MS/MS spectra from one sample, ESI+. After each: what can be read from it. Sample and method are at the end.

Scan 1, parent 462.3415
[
83.080=2
111.046=3
121.106=2
164.870=3
182.925=2
187.100=5
192.151=2
201.187=3
227.086=4
241.216=100 <C15H29O2+>
242.041=2
242.222=4
242.243=3
244.228=2
245.147=8
246.878=2
313.214=4
328.160=2
332.227=2
343.879=3
344.777=2
362.836=3
403.204=2
418.751=3
420.178=3
427.309=16
428.308=4
445.328=4
]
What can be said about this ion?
Ion formula probably C24H48NO7+. This scan alone may not settle the call. Confidence 0.80. Elutes at 560 s.

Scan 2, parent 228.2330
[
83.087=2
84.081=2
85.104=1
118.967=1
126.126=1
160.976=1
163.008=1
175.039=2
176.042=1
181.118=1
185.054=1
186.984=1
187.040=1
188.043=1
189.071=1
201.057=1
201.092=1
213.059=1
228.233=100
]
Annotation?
Ion formula probably C14H30NO+. This scan alone may not settle the call. Elutes at 572 s.

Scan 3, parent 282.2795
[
81.070=2 <C6H9+>
83.086=6 <C6H11+>
85.100=1 <C6H13+>
95.086=2 <C7H11+>
97.101=5 <C7H13+>
100.078=2
107.084=1
109.100=3
111.081=2 <C7H11O+>
111.117=3 <C8H15+>
114.092=3 <C6H12NO+>
121.102=2 <C9H13+>
125.098=2
125.130=1
128.107=2 <C7H14NO+>
137.131=1
142.123=1 <C8H16NO+>
156.138=2 <C9H18NO+>
163.151=2
167.141=1
170.157=1
198.187=2
212.203=2
226.219=1
247.241=7 <C18H31+>
265.255=12
266.258=2
282.280=100 <C18H36NO+ precursor>
]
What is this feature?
Composition C18H36NO+; not identified further. Confidence 1.00. Elutes at 566 s.

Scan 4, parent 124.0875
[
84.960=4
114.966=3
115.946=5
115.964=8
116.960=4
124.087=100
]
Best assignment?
Ion formula probably C6H10N3+. This scan alone may not settle the call. Elutes at 542 s.

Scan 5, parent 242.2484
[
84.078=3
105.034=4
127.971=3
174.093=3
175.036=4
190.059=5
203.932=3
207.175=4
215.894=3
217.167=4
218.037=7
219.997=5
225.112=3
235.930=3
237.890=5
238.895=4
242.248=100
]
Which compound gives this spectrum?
Ion formula probably C15H32NO+. This scan alone may not settle the call. Elutes at 599 s.

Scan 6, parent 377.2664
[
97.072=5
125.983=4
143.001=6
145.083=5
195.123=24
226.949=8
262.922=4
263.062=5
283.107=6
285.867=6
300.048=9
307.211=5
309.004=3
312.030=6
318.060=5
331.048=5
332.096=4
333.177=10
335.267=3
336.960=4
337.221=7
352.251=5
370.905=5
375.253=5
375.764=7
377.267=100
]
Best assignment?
Ion formula probably C21H38NaO4+. Another ion of the same compound would help confirm this. Elutes at 533 s.

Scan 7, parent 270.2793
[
80.923=3
195.913=4
205.135=4
209.145=4
210.224=3
212.925=6
213.032=4
221.057=5
228.194=9
228.232=100 <C14H30NO+>
229.239=11
232.140=4
234.024=2
242.946=5
265.095=4
268.215=5
270.280=30 <C17H36NO+ precursor>
]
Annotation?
Likely formula C17H35NO ([M+H]+, ion C17H36NO+). This scan alone may not settle the call. Confidence 0.89. Elutes at 572 s.

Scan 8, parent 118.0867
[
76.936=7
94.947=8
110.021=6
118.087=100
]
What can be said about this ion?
Composition C5H12NO2+; not identified further. This scan alone may not settle the call. Elutes at 572 s.

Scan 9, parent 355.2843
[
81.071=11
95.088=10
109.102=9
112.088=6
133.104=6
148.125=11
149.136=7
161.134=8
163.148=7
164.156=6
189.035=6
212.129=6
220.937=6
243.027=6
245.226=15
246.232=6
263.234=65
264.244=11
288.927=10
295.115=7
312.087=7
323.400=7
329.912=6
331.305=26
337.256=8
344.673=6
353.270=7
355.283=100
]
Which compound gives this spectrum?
Ion formula probably C21H39O4+. Elutes at 533 s.

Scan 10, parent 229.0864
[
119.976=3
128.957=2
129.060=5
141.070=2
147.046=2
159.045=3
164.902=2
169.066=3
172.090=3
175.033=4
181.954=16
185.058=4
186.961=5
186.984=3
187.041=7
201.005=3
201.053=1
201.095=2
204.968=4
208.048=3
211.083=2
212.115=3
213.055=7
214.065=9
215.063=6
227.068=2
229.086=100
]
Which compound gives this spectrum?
Ion formula probably C14H13O3+. Elutes at 582 s.

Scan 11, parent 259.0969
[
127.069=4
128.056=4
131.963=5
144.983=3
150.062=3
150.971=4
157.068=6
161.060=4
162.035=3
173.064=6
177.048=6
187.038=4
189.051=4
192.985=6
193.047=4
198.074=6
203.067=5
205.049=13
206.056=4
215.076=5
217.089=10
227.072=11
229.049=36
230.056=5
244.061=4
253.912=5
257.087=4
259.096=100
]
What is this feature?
Composition C15H15O4+; not identified further. Elutes at 561 s.

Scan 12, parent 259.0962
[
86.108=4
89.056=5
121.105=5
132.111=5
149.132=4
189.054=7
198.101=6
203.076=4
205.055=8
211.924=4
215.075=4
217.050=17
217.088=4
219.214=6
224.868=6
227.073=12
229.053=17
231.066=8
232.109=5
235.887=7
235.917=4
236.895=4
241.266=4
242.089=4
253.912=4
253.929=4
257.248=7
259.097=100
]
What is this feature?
Composition C15H15O4+; not identified further. This scan alone may not settle the call. Elutes at 604 s.

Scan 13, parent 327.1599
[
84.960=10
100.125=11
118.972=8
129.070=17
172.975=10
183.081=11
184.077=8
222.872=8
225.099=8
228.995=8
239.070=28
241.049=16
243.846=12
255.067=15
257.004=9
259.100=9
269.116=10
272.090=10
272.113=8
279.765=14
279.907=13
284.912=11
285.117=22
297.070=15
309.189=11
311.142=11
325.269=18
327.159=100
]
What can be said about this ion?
Likely formula C20H22O4 ([M+H]+, ion C20H23O4+). Elutes at 569 s.

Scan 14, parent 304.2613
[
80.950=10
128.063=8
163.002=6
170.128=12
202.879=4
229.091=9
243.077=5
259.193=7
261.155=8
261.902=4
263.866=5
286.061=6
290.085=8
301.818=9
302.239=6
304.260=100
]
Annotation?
Composition C18H35NNaO+; not identified further. Another ion of the same compound would help confirm this. Elutes at 565 s.

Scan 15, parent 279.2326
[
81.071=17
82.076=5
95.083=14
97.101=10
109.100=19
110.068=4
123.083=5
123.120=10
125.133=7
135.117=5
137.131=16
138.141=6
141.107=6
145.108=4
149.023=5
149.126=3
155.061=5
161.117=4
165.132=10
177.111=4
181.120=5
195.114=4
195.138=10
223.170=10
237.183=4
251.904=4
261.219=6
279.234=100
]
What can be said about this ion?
Composition C18H31O2+; not identified further. Elutes at 539 s.

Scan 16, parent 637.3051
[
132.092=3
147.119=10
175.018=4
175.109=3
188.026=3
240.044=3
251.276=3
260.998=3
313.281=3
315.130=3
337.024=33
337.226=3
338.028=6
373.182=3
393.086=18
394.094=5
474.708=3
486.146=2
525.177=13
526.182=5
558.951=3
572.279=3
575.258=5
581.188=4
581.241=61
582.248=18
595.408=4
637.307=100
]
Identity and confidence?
Ion formula probably C33H51O8P2+. Elutes at 600 s.

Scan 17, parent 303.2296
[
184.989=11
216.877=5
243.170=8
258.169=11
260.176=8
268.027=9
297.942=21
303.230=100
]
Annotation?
Ion formula probably C18H32NaO2+. Another ion of the same compound would help confirm this. Elutes at 576 s.

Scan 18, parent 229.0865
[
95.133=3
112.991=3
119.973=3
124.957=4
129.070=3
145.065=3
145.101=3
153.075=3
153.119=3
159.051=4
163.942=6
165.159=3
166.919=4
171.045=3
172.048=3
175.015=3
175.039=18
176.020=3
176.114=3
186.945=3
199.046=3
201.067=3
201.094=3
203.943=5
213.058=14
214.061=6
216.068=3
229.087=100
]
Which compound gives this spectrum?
Ion formula probably C14H13O3+. Elutes at 548 s.

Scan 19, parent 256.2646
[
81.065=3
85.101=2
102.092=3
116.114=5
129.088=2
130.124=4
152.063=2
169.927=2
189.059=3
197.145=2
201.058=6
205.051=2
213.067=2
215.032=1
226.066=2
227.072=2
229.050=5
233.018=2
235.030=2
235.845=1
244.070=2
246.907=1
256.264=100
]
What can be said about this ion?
Ion formula probably C16H34NO+. This scan alone may not settle the call. Elutes at 547 s.

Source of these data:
Source: Citrus sinensis
Acquired on: maXis 4G
Preparation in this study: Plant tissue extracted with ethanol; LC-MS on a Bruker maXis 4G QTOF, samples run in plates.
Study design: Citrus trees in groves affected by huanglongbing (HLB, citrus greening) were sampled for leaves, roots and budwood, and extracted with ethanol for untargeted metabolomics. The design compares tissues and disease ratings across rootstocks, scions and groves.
Strain: Valencia
Material: Budwood
Health: Unclassified
Genotype: rootstock: Swingle
Hlb disease rating: 2
Study: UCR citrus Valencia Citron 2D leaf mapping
